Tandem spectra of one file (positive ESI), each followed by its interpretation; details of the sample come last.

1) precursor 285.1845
83.0489 [0.017]
91.0564 [0.024]
103.0527 [0.026]
107.0882 [0.021]
109.1008 [0.025]
121.0645 [0.843] (C8H9O+)
122.0685 [0.058]
134.1078 [0.019]
135.1164 [0.028]
142.0770 [0.021]
145.1031 [0.046]
147.0745 [0.034]
147.0973 [0.026]
147.1175 [0.063]
151.1109 [0.195] (C10H15O+)
152.1138 [0.054]
159.0816 [0.040]
159.1141 [0.062]
161.0994 [0.020]
171.0773 [0.029]
173.0953 [0.069] (C12H13O+)
175.1110 [0.024]
178.0855 [0.018]
225.1251 [0.017]
239.1405 [0.019]
255.1611 [0.017]
267.1744 [0.222] (C19H23O+ loss of H2O)
285.1859 [1.000] (C19H25O2+ (precursor))
ID: Likely Androsta-1,4-Dien-3,17-Dione, CC12C=CC(=O)C=C1CCC1C2CCC2(C)C(=O)CCC12 (C19H24O2, [M+H]+). Confidence 0.73. tR 3.4 min.
Candidates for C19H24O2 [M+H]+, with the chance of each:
Androsta-1,4-Dien-3,17-Dione, CC12C=CC(=O)C=C1CCC1C2CCC2(C)C(=O)CCC12 (0.73)
CC12CCC3C(CCC4=CC(=O)C=CC43C)C1CC(=O)C2 (0.10)
none of these (0.17)

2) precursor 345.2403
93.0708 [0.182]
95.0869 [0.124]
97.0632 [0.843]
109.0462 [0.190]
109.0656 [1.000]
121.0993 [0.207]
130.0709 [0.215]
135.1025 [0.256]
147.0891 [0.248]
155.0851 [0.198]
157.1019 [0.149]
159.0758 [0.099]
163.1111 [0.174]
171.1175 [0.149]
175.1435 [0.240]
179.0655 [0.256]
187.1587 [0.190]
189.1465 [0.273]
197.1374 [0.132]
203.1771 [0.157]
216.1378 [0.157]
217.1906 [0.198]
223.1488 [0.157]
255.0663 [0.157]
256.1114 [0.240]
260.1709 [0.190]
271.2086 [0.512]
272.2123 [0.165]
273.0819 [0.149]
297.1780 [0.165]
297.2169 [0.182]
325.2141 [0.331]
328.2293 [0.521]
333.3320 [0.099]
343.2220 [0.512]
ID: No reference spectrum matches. No confident formula. Low-mass fragments fit 155.0851 C12H11+. tR 4.1 min.

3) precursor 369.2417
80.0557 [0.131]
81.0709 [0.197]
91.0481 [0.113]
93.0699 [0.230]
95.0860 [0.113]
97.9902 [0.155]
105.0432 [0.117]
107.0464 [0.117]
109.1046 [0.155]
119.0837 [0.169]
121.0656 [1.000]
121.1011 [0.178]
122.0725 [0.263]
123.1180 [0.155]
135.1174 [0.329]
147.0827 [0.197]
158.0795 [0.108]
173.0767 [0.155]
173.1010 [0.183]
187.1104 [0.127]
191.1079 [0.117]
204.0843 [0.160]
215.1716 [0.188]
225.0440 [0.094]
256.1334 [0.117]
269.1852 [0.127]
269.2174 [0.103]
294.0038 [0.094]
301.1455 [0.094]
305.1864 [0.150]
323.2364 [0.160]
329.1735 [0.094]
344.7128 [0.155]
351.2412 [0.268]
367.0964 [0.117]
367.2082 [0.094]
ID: Ion formula C24H33O3+; adduct and structure open. This scan alone may not settle the call. tR 4.4 min.

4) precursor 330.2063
79.0544 [0.030] (C6H7+)
103.0404 [0.036]
131.0493 [0.044] (C9H7O+)
135.0427 [0.453] (C8H7O2+)
137.0496 [0.034]
148.9942 [0.030]
159.0852 [0.036]
161.0597 [0.023] (C10H9O2+)
162.0610 [0.038]
173.1373 [0.027]
175.0737 [0.028] (C11H11O2+)
181.0248 [0.021]
185.0947 [0.021] (C13H13O+)
194.0401 [0.023]
201.1242 [0.032]
208.1682 [0.063] (C13H22NO+)
215.1441 [0.030]
220.0463 [0.048]
237.1277 [0.026] (C17H17O+ loss of C3H11NO2)
238.0463 [0.027]
239.0208 [0.015]
241.1239 [0.023]
263.0840 [0.020]
265.8350 [0.032]
267.0555 [0.027]
267.1952 [0.024]
271.1228 [0.030]
273.1808 [0.023]
287.0819 [0.030]
289.0999 [0.030]
322.1271 [0.031]
324.9536 [0.035]
330.2059 [1.000] (C20H28NO3+ (precursor))
ID: Likely formula C20H27NO3 ([M+H]+, ion C20H28NO3+). Confidence 0.82. tR 4.6 min.

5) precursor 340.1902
93.0710 [0.009]
94.0421 [0.011]
103.0543 [0.031] (C8H7+)
112.0732 [0.048]
127.0757 [0.011] (C7H11O2+)
131.0493 [0.079] (C9H7O+)
137.0524 [0.011]
138.0652 [0.011]
138.0915 [0.036] (C8H12NO+)
140.1073 [0.022] (C8H14NO+)
161.0601 [0.036] (C10H9O2+)
162.1278 [0.010] (C11H16N+)
163.0851 [0.012]
164.1120 [0.029]
172.9569 [0.009]
178.1205 [0.028]
179.1094 [0.011]
179.1308 [0.124] (C11H17NO+•)
180.1311 [0.020]
181.0616 [0.009]
197.0984 [0.014]
209.0869 [0.012]
217.0459 [0.012]
218.1622 [0.011]
227.1049 [0.033] (C15H15O2+)
227.1288 [0.011]
233.0695 [0.010]
255.1042 [0.009]
279.0490 [0.010]
302.1674 [0.009]
318.1167 [0.012]
322.6749 [0.011]
325.0867 [0.016]
337.1199 [0.012]
338.0996 [0.011]
340.1917 [1.000] (C21H26NO3+ (precursor))
ID: Tentative composition C21H26NO3+. Confidence 0.89. tR 4.7 min.

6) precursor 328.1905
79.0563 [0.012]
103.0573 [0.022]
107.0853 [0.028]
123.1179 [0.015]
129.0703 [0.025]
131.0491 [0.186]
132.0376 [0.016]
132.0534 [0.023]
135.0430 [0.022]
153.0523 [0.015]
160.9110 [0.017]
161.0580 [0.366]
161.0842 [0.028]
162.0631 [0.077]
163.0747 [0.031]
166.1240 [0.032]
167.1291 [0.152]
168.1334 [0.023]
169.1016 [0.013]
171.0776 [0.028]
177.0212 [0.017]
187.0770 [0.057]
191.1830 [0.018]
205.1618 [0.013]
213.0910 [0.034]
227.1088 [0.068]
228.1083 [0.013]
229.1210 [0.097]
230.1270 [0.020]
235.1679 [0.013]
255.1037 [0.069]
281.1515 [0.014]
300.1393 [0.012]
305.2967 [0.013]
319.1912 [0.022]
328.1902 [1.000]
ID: Ion formula C20H26NO3+; adduct and structure open. This scan alone may not settle the call. tR 4.5 min.

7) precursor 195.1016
97.0761 [0.084]
121.0312 [0.070]
131.9545 [0.073]
135.0453 [0.073]
149.0907 [0.099]
155.9782 [0.092]
167.0345 [0.070]
167.0702 [1.000] (C9H11O3+ loss of C2H4)
168.0730 [0.059]
168.1292 [0.044]
169.1332 [0.073]
170.9389 [0.084]
173.9908 [0.084]
175.0255 [0.073]
185.0912 [0.165]
185.1346 [0.066]
195.0991 [0.205] (C11H15O3+ (precursor))
ID: Tentative composition C11H15O3+. Confidence 0.78. tR 4.0 min.

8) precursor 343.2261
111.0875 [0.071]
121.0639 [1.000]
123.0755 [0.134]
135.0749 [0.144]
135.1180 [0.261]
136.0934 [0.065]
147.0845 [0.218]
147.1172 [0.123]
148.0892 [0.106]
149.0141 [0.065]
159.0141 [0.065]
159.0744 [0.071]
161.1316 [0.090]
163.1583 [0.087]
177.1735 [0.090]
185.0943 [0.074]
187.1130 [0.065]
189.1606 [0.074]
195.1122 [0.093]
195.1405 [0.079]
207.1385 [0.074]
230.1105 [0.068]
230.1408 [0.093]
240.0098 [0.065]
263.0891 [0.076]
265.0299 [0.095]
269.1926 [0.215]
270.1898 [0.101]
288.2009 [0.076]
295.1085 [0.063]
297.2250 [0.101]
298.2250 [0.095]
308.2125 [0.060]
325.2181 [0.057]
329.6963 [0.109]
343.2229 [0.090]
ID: Likely formula C22H30O3 ([M+H]+, ion C22H31O3+). tR 3.8 min.

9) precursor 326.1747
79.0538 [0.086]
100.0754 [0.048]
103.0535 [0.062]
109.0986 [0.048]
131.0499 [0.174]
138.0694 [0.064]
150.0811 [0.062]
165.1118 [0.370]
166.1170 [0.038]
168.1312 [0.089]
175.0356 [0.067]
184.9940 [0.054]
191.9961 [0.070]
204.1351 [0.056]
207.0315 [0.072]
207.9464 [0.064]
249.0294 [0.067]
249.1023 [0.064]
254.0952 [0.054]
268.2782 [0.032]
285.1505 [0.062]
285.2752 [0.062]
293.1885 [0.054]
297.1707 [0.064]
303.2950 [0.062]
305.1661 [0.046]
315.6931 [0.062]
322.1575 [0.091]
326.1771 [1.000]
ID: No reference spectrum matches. No confident formula. Low-mass fragments fit 103.0535 C8H7+, 79.0538 C6H7+. tR 4.3 min.

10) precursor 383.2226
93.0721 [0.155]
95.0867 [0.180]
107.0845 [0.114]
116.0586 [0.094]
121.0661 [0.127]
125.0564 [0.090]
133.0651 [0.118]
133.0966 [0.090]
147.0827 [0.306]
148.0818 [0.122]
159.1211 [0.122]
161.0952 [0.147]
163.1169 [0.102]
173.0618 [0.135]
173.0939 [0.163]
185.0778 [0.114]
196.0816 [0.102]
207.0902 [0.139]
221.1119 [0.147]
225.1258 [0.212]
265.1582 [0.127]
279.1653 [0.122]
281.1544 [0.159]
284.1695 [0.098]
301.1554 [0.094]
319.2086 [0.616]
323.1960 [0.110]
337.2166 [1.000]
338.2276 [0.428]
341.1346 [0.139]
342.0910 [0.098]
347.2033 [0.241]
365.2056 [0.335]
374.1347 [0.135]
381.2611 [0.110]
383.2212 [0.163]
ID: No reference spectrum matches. Ranked ion formulas (unconfirmed): C21H35O4S+ 0.08. Mass differences fit CH2O2 to 337.2166. Low-mass fragments fit 133.0966 C5H13N2O2+, 107.0845 C8H11+. tR 3.4 min.

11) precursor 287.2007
79.0561 [0.010]
81.0687 [0.020] (C6H9+)
83.0479 [0.007] (C5H7O+)
93.0697 [0.016] (C7H9+)
97.0652 [0.147] (C6H9O+)
98.0704 [0.020]
107.0858 [0.007] (C8H11+)
108.0889 [0.006]
109.0642 [0.070] (C7H9O+)
110.0688 [0.020]
121.1028 [0.011]
123.0799 [0.014] (C8H11O+)
128.0628 [0.010]
129.0714 [0.008]
144.0943 [0.009]
145.0993 [0.007]
147.1172 [0.017] (C11H15+)
155.0865 [0.007]
161.1305 [0.008]
173.1293 [0.013]
183.1183 [0.008]
189.0026 [0.008]
191.1383 [0.006]
211.1548 [0.010]
217.1585 [0.010] (C15H21O+ loss of C4H6O)
227.0617 [0.006]
227.1636 [0.007]
229.1506 [0.006]
239.1288 [0.007]
241.2004 [0.007]
243.1711 [0.007]
269.1919 [0.026]
270.1909 [0.017]
274.1127 [0.007]
285.2924 [0.006]
287.2006 [1.000] (C19H27O2+ (precursor))
ID: Tentatively 4-Androstene-3,17-dione, CC12CCC3C(CCC4=CC(=O)CCC43C)C1CCC2=O or a related isomer (C19H26O2, [M+H]+). Confidence 0.56. tR 3.6 min.
Candidates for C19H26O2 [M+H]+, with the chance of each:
4-Androstene-3,17-dione, CC12CCC3C(CCC4=CC(=O)CCC43C)C1CCC2=O (0.26)
CC1C(=O)CCC2C1CC1C2CCC2=CC(=O)CCC21C (0.09)
CC12CCC(=O)C=C1CCC1C3CCCC(=O)C3CCC12 (0.06)
CC12CCCC1C1CCC3=CC(=O)CCC3(C)C1CC2=O (0.04)
none of these (0.55)

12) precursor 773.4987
81.0694 [0.128] (C6H9+)
82.0311 [0.091]
120.0759 [0.103]
125.0704 [0.112]
145.1033 [0.186]
149.0989 [0.116]
161.1328 [0.099] (C12H17+)
189.0582 [0.124]
203.1044 [0.091]
211.0422 [0.099]
227.1518 [0.198]
229.2029 [0.103]
233.1519 [0.256] (C15H21O2+)
234.0746 [0.107]
242.1643 [0.112] (C17H22O+•)
245.1832 [0.112]
259.1750 [0.124]
285.0266 [0.103]
293.1829 [0.116]
305.2065 [0.099]
305.2336 [0.099]
323.2306 [0.285]
323.2678 [0.091]
341.2477 [0.103] (C23H33O2+)
351.2272 [0.219]
369.2395 [0.806] (C24H33O3+)
387.1606 [0.190]
387.2533 [1.000] (C24H35O4+)
388.2615 [0.562] (C24H36O4+•)
443.2098 [0.153]
450.6953 [0.095]
465.1858 [0.107]
529.7700 [0.136]
583.2886 [0.112]
656.7836 [0.091]
715.4021 [0.095]
ID: Tentative composition C48H69O8+. Confidence 0.75. tR 3.6 min.

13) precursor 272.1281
106.0905 [0.009]
107.0472 [0.016]
115.0497 [0.111]
116.0582 [0.014]
119.0840 [0.013]
130.0556 [0.015]
131.0557 [0.018]
135.0426 [0.054] (C8H7O2+)
136.0470 [0.006]
143.0478 [0.051] (C10H7O+)
158.0618 [0.011]
171.0455 [0.057]
171.0798 [0.010]
173.0544 [0.023]
191.0207 [0.014]
201.0548 [0.281] (C12H9O3+ loss of C4H9N)
202.0590 [0.082]
203.0578 [0.014]
207.0200 [0.021]
209.0824 [0.006]
214.7616 [0.006]
216.9464 [0.009]
221.1546 [0.011]
229.0102 [0.006]
229.0362 [0.012]
229.1002 [0.017]
237.0253 [0.011]
245.0419 [0.018]
251.9457 [0.009]
252.1664 [0.008]
254.1371 [0.013]
256.1699 [0.015]
256.2624 [0.013]
260.0840 [0.018]
270.2469 [0.010]
272.1275 [1.000] (C16H18NO3+ (precursor))
ID: Ion formula C16H18NO3+; adduct and structure open. This scan alone may not settle the call. Confidence 0.97. tR 3.4 min.

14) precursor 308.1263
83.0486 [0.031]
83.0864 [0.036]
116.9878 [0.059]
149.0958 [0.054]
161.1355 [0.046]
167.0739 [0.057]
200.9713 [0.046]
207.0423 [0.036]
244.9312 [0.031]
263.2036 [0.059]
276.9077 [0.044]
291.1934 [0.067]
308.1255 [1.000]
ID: Ion formula C17H19NNaO3+; adduct and structure open. Another ion of the same compound would help confirm this. tR 3.8 min.

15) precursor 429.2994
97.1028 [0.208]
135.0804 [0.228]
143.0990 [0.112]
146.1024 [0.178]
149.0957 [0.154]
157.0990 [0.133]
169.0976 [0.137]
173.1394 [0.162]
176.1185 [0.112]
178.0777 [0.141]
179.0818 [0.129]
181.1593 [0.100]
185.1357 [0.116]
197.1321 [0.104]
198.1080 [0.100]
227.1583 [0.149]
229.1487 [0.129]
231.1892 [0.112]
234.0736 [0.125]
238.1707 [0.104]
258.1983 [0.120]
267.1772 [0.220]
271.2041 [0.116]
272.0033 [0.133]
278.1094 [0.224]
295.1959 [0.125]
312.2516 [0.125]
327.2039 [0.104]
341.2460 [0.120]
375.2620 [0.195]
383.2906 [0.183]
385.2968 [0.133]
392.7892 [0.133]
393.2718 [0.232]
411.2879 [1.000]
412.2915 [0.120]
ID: Ion formula C27H41O4+; adduct and structure open. Much of the strong signal is not assigned to this ion. tR 4.5 min.

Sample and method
Organism or sample type: Homo sapiens
Instrument: maXis
Study design: Fecal samples from a twin cohort were analysed by untargeted LC-MS to find non-invasive biomarkers of disease severity in non-alcoholic fatty liver disease. Healthy participants are compared with people with liver cirrhosis.
This injection: extract: methanol-water (1:1); method: reverse phase C18, ESI positive, maXis II; clinical group: healthy; material: feces
Title: twin study
